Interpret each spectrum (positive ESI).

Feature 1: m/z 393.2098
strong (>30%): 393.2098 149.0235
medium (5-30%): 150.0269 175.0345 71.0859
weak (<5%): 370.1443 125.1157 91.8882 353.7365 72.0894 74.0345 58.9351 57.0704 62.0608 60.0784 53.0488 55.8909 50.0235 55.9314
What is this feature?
The ion is C16H34NaO9+. This ion alone may not settle the call. tR 141 s.

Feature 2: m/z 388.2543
strong (>30%): 89.0598 [C4H9O2+ (*CCOCCO)] 133.0862 [C6H13O3+ (*CCOCCOCCO)]
medium (5-30%): 371.2276 [C16H35O9+] 177.1124 [C8H17O4+ (*CCOCCOCCOCCO)]
weak (<5%): 90.0631 134.0896 372.2311 87.0441 221.1381 283.1748
Annotation?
Likely Octaethylene glycol, OCCOCCOCCOCCOCCOCCOCCOCCO (C16H34O9, [M+NH4]+). Likely class: Organooxygen compounds. (p = 0.75). tR 142 s.
Chance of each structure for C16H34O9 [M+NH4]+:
  Octaethylene glycol, OCCOCCOCCOCCOCCOCCOCCOCCO 0.75
  something else 0.25

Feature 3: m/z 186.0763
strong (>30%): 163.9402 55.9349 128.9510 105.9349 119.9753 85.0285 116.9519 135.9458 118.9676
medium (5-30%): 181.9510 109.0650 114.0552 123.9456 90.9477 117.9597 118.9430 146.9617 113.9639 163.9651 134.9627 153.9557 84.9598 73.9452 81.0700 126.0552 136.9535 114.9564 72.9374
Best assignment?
Reads as inorganic or metal-containing ion. (p = 0.80). tR 140 s.

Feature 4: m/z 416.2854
strong (>30%): 89.0598 [C4H9O2+] 133.0862 [C6H13O3+] 371.2277 [C16H35O9+]
medium (5-30%): 177.1123 [C8H17O4+] 140.0685 134.0897 91.8883 372.2303 327.2018 [C14H31O8+]
weak (<5%): 71.0859 [C5H11+] 416.2845 [C18H42NO9+ (precursor)] 115.1159 283.1739 175.0342 224.2362 114.1554 154.8414 168.1309 60.9677
What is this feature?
Ion C18H42NO9+, likely [M+NH4]+ of C18H38O9; structure open. Likely class: Organooxygen compounds. (p = 0.82). tR 141 s.
Chance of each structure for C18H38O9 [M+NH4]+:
  3,6,9,12,15,18,21,24-octaoxahexacosan-1-ol, CCOCCOCCOCCOCCOCCOCCOCCOCCO 0.41
  something else 0.59

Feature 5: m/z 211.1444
strong (>30%): 211.1444 [C11H19N2O2+ (precursor)] 86.0965 [C5H12N+] 119.0606 94.0652 [C6H8N+]
medium (5-30%): 70.0654 [C4H8N+] 183.1495 [C10H19N2O+] 195.0922 98.0600 [C5H8NO+] 155.1545 [C9H19N2+] 138.1280 [C9H16N+]
weak (<5%): 154.0739 151.1120 [C10H15O+] 109.0650 [C7H9O+] 114.0916 [C6H12NO+] 88.0758 [C4H10NO+] 187.9169 69.0702 184.1528 95.0684 71.0689 194.1179 109.1013 95.0491 123.0806 86.0650 84.0812
What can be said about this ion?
[M+H]+ of C11H18N2O2; a weak lead is Cyclo(proline-leucine), CC(C)CC1NC(=O)C2CCCN2C1=O or something close to it. Likely class: Carboxylic acids and derivatives. (p = 0.61). tR 144 s.
Chance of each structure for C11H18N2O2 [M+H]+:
  Cyclo(proline-leucine), CC(C)CC1NC(=O)C2CCCN2C1=O 0.61
  something else 0.39

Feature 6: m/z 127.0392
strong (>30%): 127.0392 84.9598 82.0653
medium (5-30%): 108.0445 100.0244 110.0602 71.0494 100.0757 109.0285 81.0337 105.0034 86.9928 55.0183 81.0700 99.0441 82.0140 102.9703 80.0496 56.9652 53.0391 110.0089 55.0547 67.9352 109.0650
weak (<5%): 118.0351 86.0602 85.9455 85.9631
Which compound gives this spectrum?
Best ion formula, uncertain: C6H7O3+. This ion alone may not settle the call. Some main peaks are unassigned, so the spectrum may be mixed. tR 143 s.

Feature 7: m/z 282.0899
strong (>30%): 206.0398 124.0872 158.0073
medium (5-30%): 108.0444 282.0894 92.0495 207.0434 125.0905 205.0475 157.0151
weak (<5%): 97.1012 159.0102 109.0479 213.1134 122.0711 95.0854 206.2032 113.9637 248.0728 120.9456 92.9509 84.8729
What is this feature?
By mass alone: 124.0872 C6H10N3+, 108.0444 C6H6NO+, 92.0495 C6H6N+. tR 141 s.

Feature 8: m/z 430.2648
strong (>30%): 103.0390 [C4H7O3+] 89.0597 [C4H9O2+] 133.0862 [C6H13O3+]
medium (5-30%): 87.0441 [C4H7O2+] 385.2068 [C16H33O10+] 177.1123 [C8H17O4+] 131.0705 [C6H11O3+] 147.0655 [C6H11O4+] 91.8890 430.2666 [C18H40NO10+ (precursor)] 235.1172 [C10H19O6+] 175.0963 [C8H15O4+] 191.0919 [C8H15O5+]
weak (<5%): 104.0426 163.0963 [C7H15O4+] 90.0631 386.2105 59.0497 221.1391 103.0753 207.1232 131.0662 77.0599 134.0898 121.0862 403.7823 419.3518 86.1174
Annotation?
Tentatively CCOC(=O)COCCOCCOCCOCCOCCOCCOCCO (C18H36O10, [M+NH4]+). Likely class: Carboxylic acids and derivatives. (p = 0.67). tR 143 s.
Chance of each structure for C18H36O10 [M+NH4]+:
  CCOC(=O)COCCOCCOCCOCCOCCOCCOCCO 0.67
  COC(=O)CCOCCOCCOCCOCCOCCOCCOCCO 0.05
  something else 0.28

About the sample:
Organism: Homo sapiens
Mass spectrometer: Q Exactive
Study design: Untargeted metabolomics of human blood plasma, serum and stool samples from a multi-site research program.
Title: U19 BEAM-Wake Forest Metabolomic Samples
Keywords: Serum, Plasma, Fecal
